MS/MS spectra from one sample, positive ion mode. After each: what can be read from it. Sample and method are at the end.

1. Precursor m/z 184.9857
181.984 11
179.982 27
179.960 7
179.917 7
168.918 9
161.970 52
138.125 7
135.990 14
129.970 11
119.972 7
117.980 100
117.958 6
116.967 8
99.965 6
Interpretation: Likely inorganic or metal-containing ion. This scan alone may not settle the call. Estimated probability 0.78. tR 845 s.

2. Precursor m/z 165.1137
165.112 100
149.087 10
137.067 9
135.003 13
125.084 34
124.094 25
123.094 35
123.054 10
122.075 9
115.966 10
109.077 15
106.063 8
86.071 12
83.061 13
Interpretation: Fragments with one fitting formula: 109.077 C6H9N2+, 83.061 C4H7N2+. tR 862 s.

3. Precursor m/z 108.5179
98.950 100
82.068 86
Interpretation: Likely inorganic or metal-containing ion. This scan alone may not settle the call. Estimated probability 0.76. tR 835 s.

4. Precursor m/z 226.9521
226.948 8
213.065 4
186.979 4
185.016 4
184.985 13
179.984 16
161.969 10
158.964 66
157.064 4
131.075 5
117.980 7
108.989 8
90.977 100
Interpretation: Likely inorganic or metal-containing ion. Estimated probability 0.80. tR 877 s.

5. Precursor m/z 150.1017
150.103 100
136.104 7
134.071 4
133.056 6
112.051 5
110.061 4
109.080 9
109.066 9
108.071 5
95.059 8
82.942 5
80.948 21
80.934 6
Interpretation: Best ion formula, uncertain: C8H12N3+. This scan alone may not settle the call. tR 864 s.

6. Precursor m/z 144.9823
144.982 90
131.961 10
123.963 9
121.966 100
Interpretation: Likely inorganic or metal-containing ion. Estimated probability 0.80. tR 873 s.

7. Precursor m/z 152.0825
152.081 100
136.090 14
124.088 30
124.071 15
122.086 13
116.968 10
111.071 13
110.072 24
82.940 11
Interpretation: Best ion formula, uncertain: C7H10N3O+. This scan alone may not settle the call. tR 834 s.

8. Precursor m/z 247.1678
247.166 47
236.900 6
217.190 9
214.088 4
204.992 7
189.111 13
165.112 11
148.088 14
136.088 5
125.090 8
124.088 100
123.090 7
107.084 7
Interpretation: Best ion formula, uncertain: C12H19N6+. This scan alone may not settle the call. Estimated probability 0.90. tR 878 s.
Fragment ions: 247.166 = precursor; 148.088 = C8H10N3+ (loss of C4H9N3); 136.088 = C7H10N3+; 124.088 = C6H10N3+

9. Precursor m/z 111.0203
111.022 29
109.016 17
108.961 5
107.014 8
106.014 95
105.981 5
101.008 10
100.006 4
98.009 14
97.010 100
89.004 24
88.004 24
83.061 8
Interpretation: Best ion formula, uncertain: C2H8O3P+. This scan alone may not settle the call. Much of the strong signal is not assigned to this ion. tR 829 s.

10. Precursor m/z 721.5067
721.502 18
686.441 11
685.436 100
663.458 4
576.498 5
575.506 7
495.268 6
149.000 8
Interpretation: Best ion formula, uncertain: C44H70N2O4P+. Another ion of the same compound would help confirm this. Much of the strong signal is not assigned to this ion. tR 861 s.

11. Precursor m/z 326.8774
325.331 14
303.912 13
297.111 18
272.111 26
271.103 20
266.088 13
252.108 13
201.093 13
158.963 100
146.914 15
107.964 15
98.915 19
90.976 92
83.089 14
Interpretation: Likely inorganic or metal-containing ion. This scan alone may not settle the call. Estimated probability 0.78. tR 874 s.

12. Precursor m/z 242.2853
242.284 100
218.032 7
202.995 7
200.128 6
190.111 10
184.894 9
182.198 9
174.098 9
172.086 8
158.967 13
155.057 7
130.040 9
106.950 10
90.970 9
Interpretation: Best ion formula, uncertain: C16H36N+. This scan alone may not settle the call. tR 870 s.

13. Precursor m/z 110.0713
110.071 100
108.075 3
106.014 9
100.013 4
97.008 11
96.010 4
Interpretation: Ion C5H8N3+, likely [M+H]+ of C5H7N3; structure open. tR 872 s.

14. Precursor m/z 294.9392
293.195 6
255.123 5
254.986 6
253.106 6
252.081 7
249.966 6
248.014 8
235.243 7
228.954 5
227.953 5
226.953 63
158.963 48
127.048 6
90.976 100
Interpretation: Reads as salt cluster ion (C4O4F6Na3+). Estimated probability 0.97. tR 869 s.

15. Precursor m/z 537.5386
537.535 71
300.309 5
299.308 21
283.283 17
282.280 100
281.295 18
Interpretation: [M+H]+ of C34H68N2O2; a weak lead is N-[2-(hexadecanoylamino)ethyl]hexadecanamide, CCCCCCCCCCCCCCCC(=O)NCCNC(=O)CCCCCCCCCCCCCCC or something close to it. Likely class: Fatty Acyls. Estimated probability 0.68. tR 854 s.
Possible structures for C34H68N2O2 [M+H]+ (probability): N-[2-(hexadecanoylamino)ethyl]hexadecanamide, CCCCCCCCCCCCCCCC(=O)NCCNC(=O)CCCCCCCCCCCCCCC 0.68; not listed 0.32
Fragment ions: 537.535 = precursor; 299.308 = C18H39N2O+; 282.280 = C18H36NO+; 281.295 = C18H37N2+

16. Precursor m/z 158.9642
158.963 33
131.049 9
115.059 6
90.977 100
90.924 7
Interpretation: Reads as salt cluster ion (C2H2O4Na3+). This scan alone may not settle the call. Estimated probability 0.95. tR 847 s.

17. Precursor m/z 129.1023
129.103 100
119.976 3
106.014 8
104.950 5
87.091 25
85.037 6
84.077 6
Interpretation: The ion is C6H13N2O+. This scan alone may not settle the call. tR 877 s.

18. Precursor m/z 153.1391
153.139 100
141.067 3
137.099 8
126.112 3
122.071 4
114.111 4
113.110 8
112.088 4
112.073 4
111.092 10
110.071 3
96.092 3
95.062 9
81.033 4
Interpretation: Best ion formula, uncertain: C9H17N2+. This scan alone may not settle the call. tR 876 s.

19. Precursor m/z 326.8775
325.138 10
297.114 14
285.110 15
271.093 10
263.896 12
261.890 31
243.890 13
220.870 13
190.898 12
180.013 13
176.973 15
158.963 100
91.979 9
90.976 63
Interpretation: Likely inorganic or metal-containing ion. This scan alone may not settle the call. Estimated probability 0.78. tR 843 s.

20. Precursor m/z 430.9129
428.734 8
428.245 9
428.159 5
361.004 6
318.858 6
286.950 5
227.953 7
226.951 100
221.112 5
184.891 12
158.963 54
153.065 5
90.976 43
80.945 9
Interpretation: Likely inorganic or metal-containing ion. Estimated probability 0.80. tR 873 s.

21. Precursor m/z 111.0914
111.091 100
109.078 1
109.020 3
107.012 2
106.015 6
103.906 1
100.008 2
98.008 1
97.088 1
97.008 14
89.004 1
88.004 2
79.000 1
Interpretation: Best ion formula, uncertain: C6H11N2+. This scan alone may not settle the call. tR 877 s.

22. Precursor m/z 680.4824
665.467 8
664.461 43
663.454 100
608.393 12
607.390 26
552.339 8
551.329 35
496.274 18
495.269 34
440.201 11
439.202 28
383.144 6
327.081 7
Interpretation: [M+NH4]+ of C42H63O4P, probably Tris(2,4-di-tert-butylphenyl)phosphate, CC(C)(C)c1ccc(OP(=O)(Oc2ccc(C(C)(C)C)cc2C(C)(C)C)Oc2ccc(C(C)(C)C)cc2C(C)(C)C)c(C(C)(C)C)c1. Likely class: Organic phosphoric acids and derivatives. Estimated probability 0.82. tR 860 s.
Possible structures for C42H63O4P [M+NH4]+ (probability): Tris(2,4-di-tert-butylphenyl)phosphate, CC(C)(C)c1ccc(OP(=O)(Oc2ccc(C(C)(C)C)cc2C(C)(C)C)Oc2ccc(C(C)(C)C)cc2C(C)(C)C)c(C(C)(C)C)c1 0.82; not listed 0.18
Fragment ions: 663.454 = C42H64O4P+ (loss of NH3); 607.390 = C38H56O4P+ (loss of C4H11N); 551.329 = C34H48O4P+; 495.269 = C30H40O4P+; 440.201 = C25H31NO4P+; 439.202 = C26H32O4P+; 383.144 = C22H24O4P+

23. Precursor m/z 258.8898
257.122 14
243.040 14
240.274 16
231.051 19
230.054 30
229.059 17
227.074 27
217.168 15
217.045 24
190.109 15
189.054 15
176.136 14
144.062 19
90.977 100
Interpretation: Reads as salt cluster ion (CH5O4Cl2Na3K+). This scan alone may not settle the call. Estimated probability 0.94. tR 853 s.

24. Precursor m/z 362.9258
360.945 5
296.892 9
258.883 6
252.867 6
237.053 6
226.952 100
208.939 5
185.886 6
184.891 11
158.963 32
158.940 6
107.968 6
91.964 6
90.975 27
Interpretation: Likely inorganic or metal-containing ion. Estimated probability 0.80. tR 868 s.

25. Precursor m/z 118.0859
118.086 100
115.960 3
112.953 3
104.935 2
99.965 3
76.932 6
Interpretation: Best ion formula, uncertain: C5H12NO2+. tR 878 s.

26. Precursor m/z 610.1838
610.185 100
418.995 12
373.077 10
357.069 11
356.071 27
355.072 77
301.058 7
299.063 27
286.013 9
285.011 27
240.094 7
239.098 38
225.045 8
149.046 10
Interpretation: Likely siloxane background ion. Estimated probability 0.95. tR 844 s.

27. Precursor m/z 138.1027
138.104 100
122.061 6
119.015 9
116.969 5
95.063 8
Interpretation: Best ion formula, uncertain: C7H12N3+. tR 825 s.

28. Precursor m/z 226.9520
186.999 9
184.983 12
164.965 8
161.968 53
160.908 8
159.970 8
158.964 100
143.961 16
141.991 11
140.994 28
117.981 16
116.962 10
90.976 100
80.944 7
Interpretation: Likely inorganic or metal-containing ion. This scan alone may not settle the call. Estimated probability 0.78. tR 851 s.

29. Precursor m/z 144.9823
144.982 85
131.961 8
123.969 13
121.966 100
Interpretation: Likely inorganic or metal-containing ion. Estimated probability 0.80. tR 839 s.

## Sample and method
Source: Citrus sinensis
Mass spectrometer: maXis 4G
Preparation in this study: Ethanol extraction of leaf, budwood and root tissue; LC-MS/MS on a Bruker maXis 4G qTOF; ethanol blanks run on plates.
Extract: ethanol
Setting: orchard grove
Strain: Hamlin scion
Disease rating: 1
Genotype: rootstock Swingle
Material: Roots
Dataset: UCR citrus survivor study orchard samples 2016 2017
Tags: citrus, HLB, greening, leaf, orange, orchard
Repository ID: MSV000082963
